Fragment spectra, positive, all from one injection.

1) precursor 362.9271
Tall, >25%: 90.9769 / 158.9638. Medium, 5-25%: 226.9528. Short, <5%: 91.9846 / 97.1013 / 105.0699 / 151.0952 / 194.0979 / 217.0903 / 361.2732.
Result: Reads as inorganic or metal-containing ion. Observed at 21.1 min.

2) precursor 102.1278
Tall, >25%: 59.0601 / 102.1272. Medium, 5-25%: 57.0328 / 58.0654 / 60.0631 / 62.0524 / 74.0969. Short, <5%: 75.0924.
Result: Likely formula C6H15N ([M+H]+, ion C6H16N+). Observed at 21.1 min.

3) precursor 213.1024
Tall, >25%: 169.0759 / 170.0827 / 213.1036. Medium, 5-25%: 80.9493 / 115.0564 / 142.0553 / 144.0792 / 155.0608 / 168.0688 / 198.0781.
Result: Ion formula C13H13N2O+; adduct and structure open. A better scan would help confirm this. Observed at 21.1 min.

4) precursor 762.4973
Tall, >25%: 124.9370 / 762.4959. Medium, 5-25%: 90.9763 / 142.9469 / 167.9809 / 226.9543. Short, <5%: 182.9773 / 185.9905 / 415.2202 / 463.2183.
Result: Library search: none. No confident formula. Observed at 21.2 min.

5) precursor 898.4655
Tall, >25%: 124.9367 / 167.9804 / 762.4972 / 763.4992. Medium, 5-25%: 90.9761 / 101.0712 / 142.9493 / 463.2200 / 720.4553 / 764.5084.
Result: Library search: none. No confident formula. Small ions: 101.0712 C4H9N2O+. Observed at 21.2 min.

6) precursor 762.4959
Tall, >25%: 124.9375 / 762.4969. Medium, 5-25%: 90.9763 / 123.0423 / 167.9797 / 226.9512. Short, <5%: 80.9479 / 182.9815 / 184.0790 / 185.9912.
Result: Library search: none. No confident formula. Observed at 21.2 min.

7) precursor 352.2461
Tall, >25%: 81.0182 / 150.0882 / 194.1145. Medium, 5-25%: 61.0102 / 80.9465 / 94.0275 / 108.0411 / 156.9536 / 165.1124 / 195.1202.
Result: Likely formula C18H35NO4 ([M+Na]+, ion C18H35NNaO4+). A better scan would help confirm this. Observed at 21.2 min.
Peak assignments: 194.1145 C9H17NNaO2+ (C9H18O2 lost); 165.1124 C7H17O4+ (C11H18NNa lost); 150.0882 C7H13NNaO+; 81.0182 CH5O4+
Ranked candidates for C18H35NO4 [M+Na]+: CCCCCCCCC1OOC(CCCCCCCC(N)=O)O1 (in silico) 11%; not listed 89%

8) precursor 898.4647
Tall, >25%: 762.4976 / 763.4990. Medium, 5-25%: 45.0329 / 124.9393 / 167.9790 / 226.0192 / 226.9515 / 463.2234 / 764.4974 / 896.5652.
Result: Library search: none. No confident formula. Small ions: 45.0329 C2H5O+. Observed at 21.2 min.

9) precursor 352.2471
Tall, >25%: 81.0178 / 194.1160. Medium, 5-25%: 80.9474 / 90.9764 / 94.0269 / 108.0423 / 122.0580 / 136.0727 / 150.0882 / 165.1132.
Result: Likely formula C18H35NO4 ([M+Na]+, ion C18H35NNaO4+). Observed at 21.2 min.
Peak assignments: 194.1160 C9H17NNaO2+ (C9H18O2 lost); 165.1132 C7H17O4+ (C11H18NNa lost); 150.0882 C7H13NNaO+; 136.0727 C6H11NNaO+; 122.0580 C5H9NNaO+; 108.0423 C4H7NNaO+; 94.0269 C3H5NNaO+; 81.0178 CH5O4+
Ranked candidates for C18H35NO4 [M+Na]+: CCCCCCCCC1OOC(CCCCCCCC(N)=O)O1 (in silico) 19%; not listed 81%

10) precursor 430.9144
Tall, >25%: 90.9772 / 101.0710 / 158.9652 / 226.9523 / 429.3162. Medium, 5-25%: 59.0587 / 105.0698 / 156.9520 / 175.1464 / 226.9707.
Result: Reads as inorganic or metal-containing ion. Observed at 21.2 min.

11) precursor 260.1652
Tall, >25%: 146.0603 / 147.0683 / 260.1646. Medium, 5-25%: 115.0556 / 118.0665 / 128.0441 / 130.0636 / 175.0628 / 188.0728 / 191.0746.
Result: Tentatively 2-heptyl-3-hydroxy-4(1H)-Quinolone, CCCCCCCc1nc2ccccc2c(O)c1O (C16H21NO2, [M+H]+). Class: Quinolines and derivatives. A better scan would help confirm this. Observed at 21.2 min.
Peak assignments: 260.1646 C16H22NO2+ (precursor); 175.0628 C10H9NO2+•; 147.0683 C9H9NO+•; 146.0603 C9H8NO+ (C7H14O lost)
Ranked candidates for C16H21NO2 [M+H]+: 2-heptyl-3-hydroxy-4(1H)-Quinolone, CCCCCCCc1nc2ccccc2c(O)c1O 68%; not listed 32%

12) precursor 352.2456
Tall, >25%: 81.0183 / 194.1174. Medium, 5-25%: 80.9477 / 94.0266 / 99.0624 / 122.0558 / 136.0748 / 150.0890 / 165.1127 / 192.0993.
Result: Likely formula C18H35NO4 ([M+Na]+, ion C18H35NNaO4+). Observed at 21.2 min.
Peak assignments: 192.0993 C9H15NNaO2+ (C9H20O2 lost); 165.1127 C7H17O4+ (C11H18NNa lost); 150.0890 C7H13NNaO+; 94.0266 C3H5NNaO+; 81.0183 CH5O4+
Ranked candidates for C18H35NO4 [M+Na]+: CCCCCCCCC1OOC(CCCCCCCC(N)=O)O1 (in silico) 19%; not listed 81%

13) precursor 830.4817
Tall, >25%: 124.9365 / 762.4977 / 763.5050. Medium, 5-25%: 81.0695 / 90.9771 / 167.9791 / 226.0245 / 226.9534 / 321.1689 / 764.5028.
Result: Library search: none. No confident formula. Small ions: 81.0695 C6H9+. Observed at 21.2 min.

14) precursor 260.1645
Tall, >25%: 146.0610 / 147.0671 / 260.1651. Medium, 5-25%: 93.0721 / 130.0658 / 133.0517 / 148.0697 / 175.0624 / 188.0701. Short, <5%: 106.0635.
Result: [M+H]+ of C16H21NO2; a weak lead is 2-heptyl-3-hydroxy-4(1H)-Quinolone, CCCCCCCc1nc2ccccc2c(O)c1O or something close to it. A better scan would help confirm this. Observed at 21.2 min.
Peak assignments: 260.1651 C16H22NO2+ (precursor); 188.0701 C11H10NO2+ (C5H12 lost); 175.0624 C10H9NO2+•; 147.0671 C9H9NO+•; 146.0610 C9H8NO+ (C7H14O lost); 133.0517 C8H7NO+•; 130.0658 C9H8N+ (C7H14O2 lost)
Ranked candidates for C16H21NO2 [M+H]+: 2-heptyl-3-hydroxy-4(1H)-Quinolone, CCCCCCCc1nc2ccccc2c(O)c1O 42%; not listed 58%

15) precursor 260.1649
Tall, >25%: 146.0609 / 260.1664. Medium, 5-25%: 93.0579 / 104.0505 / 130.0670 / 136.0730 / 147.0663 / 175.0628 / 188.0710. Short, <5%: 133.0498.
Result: Tentatively 2-heptyl-3-hydroxy-4(1H)-Quinolone, CCCCCCCc1nc2ccccc2c(O)c1O (C16H21NO2, [M+H]+). A better scan would help confirm this. Observed at 21.2 min.
Peak assignments: 260.1664 C16H22NO2+ (precursor); 188.0710 C11H10NO2+ (C5H12 lost); 175.0628 C10H9NO2+•; 146.0609 C9H8NO+ (C7H14O lost); 104.0505 C7H6N+ (C9H16O2 lost); 93.0579 C6H7N+•
Ranked candidates for C16H21NO2 [M+H]+: 2-heptyl-3-hydroxy-4(1H)-Quinolone, CCCCCCCc1nc2ccccc2c(O)c1O 67%; not listed 33%

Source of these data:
Organism: Pseudomonas aeruginosa
MS platform: timsTOF Pro
Method: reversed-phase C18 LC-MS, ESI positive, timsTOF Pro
Medium: LB medium
Material: bacterial cell pellet
Time: grown to OD600 about 2
Extract: methanol
Strain: isolate F2059
Project: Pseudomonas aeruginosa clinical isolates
